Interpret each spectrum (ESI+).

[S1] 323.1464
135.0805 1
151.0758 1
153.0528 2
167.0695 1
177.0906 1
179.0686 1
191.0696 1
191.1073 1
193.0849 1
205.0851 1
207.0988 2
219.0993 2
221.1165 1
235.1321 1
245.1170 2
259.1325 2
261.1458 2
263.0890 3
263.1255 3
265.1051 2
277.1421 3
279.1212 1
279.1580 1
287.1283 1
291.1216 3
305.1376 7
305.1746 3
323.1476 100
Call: Tentative composition C15H24NaO6+. A better scan would help confirm this. RT 293 s.
Fragment ions: 135.0805 = C9H11O+; 151.0758 = C9H11O2+; 153.0528 = C6H10NaO3+; 167.0695 = C9H11O3+; 177.0906 = C11H13O2+; 193.0849 = C11H13O3+; 205.0851 = C12H13O3+; 207.0988 = C10H16NaO3+; 219.0993 = C11H16NaO3+; 221.1165 = C13H17O3+; 235.1321 = C14H19O3+ loss of CH5NaO3; 245.1170 = C15H17O3+ loss of H7NaO3; 261.1458 = C14H22NaO3+ loss of CH2O3; 263.0890 = C12H16NaO5+ loss of C3H8O; 263.1255 = C13H20NaO4+ loss of C2H4O2; 323.1476 = C15H24NaO6+ (precursor)

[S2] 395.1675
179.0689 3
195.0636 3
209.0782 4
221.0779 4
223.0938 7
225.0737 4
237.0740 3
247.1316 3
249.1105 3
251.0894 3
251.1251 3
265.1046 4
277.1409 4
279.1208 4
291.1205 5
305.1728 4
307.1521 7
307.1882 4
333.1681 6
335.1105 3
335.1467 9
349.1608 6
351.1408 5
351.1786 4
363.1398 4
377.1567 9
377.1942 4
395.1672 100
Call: Tentative composition C20H27O8+. A better scan would help confirm this. RT 296 s.

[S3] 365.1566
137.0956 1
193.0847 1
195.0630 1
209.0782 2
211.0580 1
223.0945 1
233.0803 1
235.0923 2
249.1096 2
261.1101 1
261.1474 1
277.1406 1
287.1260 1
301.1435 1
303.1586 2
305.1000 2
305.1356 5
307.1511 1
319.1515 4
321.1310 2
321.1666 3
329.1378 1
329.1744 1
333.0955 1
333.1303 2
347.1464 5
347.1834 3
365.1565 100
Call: Likely formula C17H26O7 ([M+Na]+, ion C17H26NaO7+). RT 301 s.
Fragment ions: 137.0956 = C9H13O+; 193.0847 = C11H13O3+; 195.0630 = C8H12NaO4+; 209.0782 = C9H14NaO4+; 211.0580 = C8H12NaO5+; 223.0945 = C10H16NaO4+; 249.1096 = C12H18NaO4+; 261.1474 = C16H21O3+; 277.1406 = C14H22NaO4+ loss of C3H4O3; 287.1260 = C17H19O4+ loss of H7NaO3; 305.1356 = C15H22NaO5+ loss of C2H4O2; 307.1511 = C15H24NaO5+ loss of C2H2O2; 319.1515 = C16H24NaO5+ loss of CH2O2; 321.1310 = C15H22NaO6+ loss of C2H4O; 321.1666 = C16H26NaO5+ loss of CO2; 333.1303 = C16H22NaO6+ loss of CH4O; 347.1464 = C17H24NaO6+ loss of H2O; 365.1565 = C17H26NaO7+ (precursor)

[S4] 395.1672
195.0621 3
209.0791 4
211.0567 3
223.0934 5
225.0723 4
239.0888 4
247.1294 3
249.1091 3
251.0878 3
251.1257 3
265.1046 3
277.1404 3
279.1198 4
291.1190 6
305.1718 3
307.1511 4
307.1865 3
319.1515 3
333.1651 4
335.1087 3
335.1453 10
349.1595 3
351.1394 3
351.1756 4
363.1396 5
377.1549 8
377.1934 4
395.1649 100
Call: Likely formula C18H28O8 ([M+Na]+, ion C18H28NaO8+). RT 303 s.
Fragment ions: 195.0621 = C8H12NaO4+; 211.0567 = C8H12NaO5+; 223.0934 = C10H16NaO4+; 225.0723 = C9H14NaO5+; 239.0888 = C10H16NaO5+; 247.1294 = C13H20NaO3+; 249.1091 = C12H18NaO4+; 251.0878 = C11H16NaO5+; 251.1257 = C12H20NaO4+; 265.1046 = C12H18NaO5+; 277.1404 = C14H22NaO4+; 279.1198 = C13H20NaO5+; 291.1190 = C14H20NaO5+; 305.1718 = C16H26NaO4+ loss of C2H2O4; 307.1511 = C15H24NaO5+ loss of C3H4O3; 307.1865 = C16H28NaO4+ loss of C2O4; 319.1515 = C16H24NaO5+ loss of C2H4O3; 333.1651 = C17H26NaO5+ loss of CH2O3; 335.1087 = C15H20NaO7+ loss of C3H8O; 335.1453 = C16H24NaO6+ loss of C2H4O2; 351.1394 = C16H24NaO7+ loss of C2H4O; 351.1756 = C17H28NaO6+ loss of CO2; 363.1396 = C17H24NaO7+ loss of CH4O; 377.1549 = C18H26NaO7+ loss of H2O; 395.1649 = C18H28NaO8+ (precursor)

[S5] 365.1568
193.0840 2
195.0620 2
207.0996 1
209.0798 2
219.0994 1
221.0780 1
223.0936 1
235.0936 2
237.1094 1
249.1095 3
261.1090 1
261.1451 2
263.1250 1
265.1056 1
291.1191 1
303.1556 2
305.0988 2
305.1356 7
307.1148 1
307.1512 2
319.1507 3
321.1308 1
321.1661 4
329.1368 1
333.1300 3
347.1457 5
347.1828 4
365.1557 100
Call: Likely formula C17H26O7 ([M+Na]+, ion C17H26NaO7+). RT 304 s.
Fragment ions: 195.0620 = C8H12NaO4+; 207.0996 = C10H16NaO3+; 209.0798 = C11H13O4+; 219.0994 = C11H16NaO3+; 221.0780 = C10H14NaO4+; 223.0936 = C10H16NaO4+; 235.0936 = C11H16NaO4+; 237.1094 = C11H18NaO4+; 249.1095 = C12H18NaO4+; 261.1090 = C13H18NaO4+; 261.1451 = C14H22NaO3+; 263.1250 = C13H20NaO4+; 265.1056 = C14H17O5+; 291.1191 = C14H20NaO5+ loss of C3H6O2; 303.1556 = C16H24NaO4+ loss of CH2O3; 305.0988 = C14H18NaO6+ loss of C3H8O; 305.1356 = C15H22NaO5+ loss of C2H4O2; 307.1148 = C14H20NaO6+ loss of C3H6O; 307.1512 = C15H24NaO5+ loss of C2H2O2; 319.1507 = C16H24NaO5+ loss of CH2O2; 321.1308 = C15H22NaO6+ loss of C2H4O; 321.1661 = C16H26NaO5+ loss of CO2; 333.1300 = C16H22NaO6+ loss of CH4O; 347.1457 = C17H24NaO6+ loss of H2O; 365.1557 = C17H26NaO7+ (precursor)

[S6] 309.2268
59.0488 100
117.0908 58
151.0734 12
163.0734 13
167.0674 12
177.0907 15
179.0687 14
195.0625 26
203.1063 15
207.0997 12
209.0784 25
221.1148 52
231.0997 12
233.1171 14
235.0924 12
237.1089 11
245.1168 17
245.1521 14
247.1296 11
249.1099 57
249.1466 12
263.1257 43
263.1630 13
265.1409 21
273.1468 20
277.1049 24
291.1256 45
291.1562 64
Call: The ion is C15H33O6+. A better scan would help confirm this. RT 304 s.

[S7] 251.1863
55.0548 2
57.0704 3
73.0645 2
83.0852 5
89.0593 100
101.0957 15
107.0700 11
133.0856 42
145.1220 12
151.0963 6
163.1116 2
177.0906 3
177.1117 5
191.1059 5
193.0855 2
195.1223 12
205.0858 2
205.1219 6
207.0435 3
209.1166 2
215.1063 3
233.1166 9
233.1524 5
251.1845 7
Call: Tentatively Tetraethyleneglycol monobutyl ether, CCCCOCCOCCOCCOCCO or a related isomer (C12H26O5, [M+H]+). RT 305 s.
Structure candidates for C12H26O5 [M+H]+, most likely first: Tetraethyleneglycol monobutyl ether, CCCCOCCOCCOCCOCCO: 35%; other: 65%
Fragment ions: 83.0852 = C6H11+; 89.0593 = C4H9O2+; 101.0957 = C6H13O+; 107.0700 = C4H11O3+; 133.0856 = C6H13O3+; 145.1220 = C8H17O2+; 151.0963 = C6H15O4+; 177.1117 = C8H17O4+ loss of C4H10O; 195.1223 = C8H19O5+ loss of C4H8; 251.1845 = C12H27O5+ (precursor)

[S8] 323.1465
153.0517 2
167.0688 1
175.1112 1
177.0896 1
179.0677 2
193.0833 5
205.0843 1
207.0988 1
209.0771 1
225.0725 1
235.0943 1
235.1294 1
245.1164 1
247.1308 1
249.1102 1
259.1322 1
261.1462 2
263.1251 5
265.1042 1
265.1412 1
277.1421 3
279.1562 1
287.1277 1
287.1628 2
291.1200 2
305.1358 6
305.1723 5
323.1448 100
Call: Likely formula C15H24O6 ([M+Na]+, ion C15H24NaO6+). A better scan would help confirm this. RT 313 s.
Fragment ions: 153.0517 = C6H10NaO3+; 167.0688 = C9H11O3+; 175.1112 = C12H15O+; 177.0896 = C11H13O2+; 179.0677 = C8H12NaO3+; 193.0833 = C9H14NaO3+; 207.0988 = C10H16NaO3+; 209.0771 = C9H14NaO4+; 225.0725 = C9H14NaO5+ loss of C6H10O; 235.0943 = C11H16NaO4+ loss of C4H8O2; 235.1294 = C12H20NaO3+ loss of C3H4O3; 245.1164 = C15H17O3+ loss of H7NaO3; 247.1308 = C13H20NaO3+ loss of C2H4O3; 261.1462 = C14H22NaO3+ loss of CH2O3; 263.1251 = C13H20NaO4+ loss of C2H4O2; 265.1042 = C12H18NaO5+ loss of C3H6O; 265.1412 = C13H22NaO4+ loss of C2H2O2; 279.1562 = C14H24NaO4+ loss of CO2; 291.1200 = C14H20NaO5+ loss of CH4O; 305.1358 = C15H22NaO5+ loss of H2O; 323.1448 = C15H24NaO6+ (precursor)

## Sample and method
Source given for the study: environmental samples
Acquired on: LTQ Orbitrap Elite
Latitude and longitude as deposited: 32.58 N, 117.13 W
Site: Imperial Beach
Material: aerosol
Method: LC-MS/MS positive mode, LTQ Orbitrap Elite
Setting: coastal air
Data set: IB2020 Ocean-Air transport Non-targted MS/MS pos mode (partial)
